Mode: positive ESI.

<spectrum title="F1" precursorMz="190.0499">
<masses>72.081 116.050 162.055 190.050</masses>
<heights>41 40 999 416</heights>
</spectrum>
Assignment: Mass differences fit CO to 162.055. Assigned ions: 162.055 C9H8NO2+, 116.050 C8H6N+. [M+H]+ of C10H7NO3, probably Kynurenic acid, O=C(O)c1cc(=O)c2ccccc2[nH]1. Estimated probability 0.80. Collision energy 27.5.
Ranked candidates for C10H7NO3 [M+H]+: Kynurenic acid, O=C(O)c1cc(=O)c2ccccc2[nH]1 80%; 8-hydroxy-2-quinolinecarboxylic acid, O=C(O)c1ccc2cccc(O)c2n1 3%; none of these 17%

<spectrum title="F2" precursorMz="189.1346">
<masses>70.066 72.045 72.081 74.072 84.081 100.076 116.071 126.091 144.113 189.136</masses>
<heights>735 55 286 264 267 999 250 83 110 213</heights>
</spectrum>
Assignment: Mass differences fit CH3NO to 144.113. Fragments: 100.076 C5H10NO+, 84.081 C5H10N+, 72.081 C4H10N+, 70.066 C4H8N+. Ion C7H17N4O2+, likely [M+H]+ of C7H16N4O2; structure open. Class: Carboxylic acids and derivatives. Estimated probability 0.80. Collision energy 27.5.
Ranked candidates for C7H16N4O2 [M+H]+: Targinine, CNC(=N)NCCCC(N)C(=O)O 22%; N(5)-methyl-arginine, CN(CCCC(N)C(=O)O)C(=N)N 6%; none of these 72%

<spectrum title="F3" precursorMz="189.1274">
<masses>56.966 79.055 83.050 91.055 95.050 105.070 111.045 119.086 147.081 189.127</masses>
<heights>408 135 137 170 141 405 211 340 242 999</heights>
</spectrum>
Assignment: Mass differences fit C3H6 to 147.081. Main product ions: 147.081 C10H11O+, 119.086 C9H11+, 105.070 C8H9+, 91.055 C7H7+. The ion is C13H17O+. Estimated probability 0.97. Collision energy 27.5.
Ranked candidates for C13H18O2 [M+H-H2O]+: CCCCCC(O)C#CC#CC=CCO (in silico) 8%; CCCC(O)C=CC#CC#CC(O)CC (in silico) 7%; none of these 85%

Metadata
Study organism: Ginkgo biloba
Instrument: Q Exactive
Title: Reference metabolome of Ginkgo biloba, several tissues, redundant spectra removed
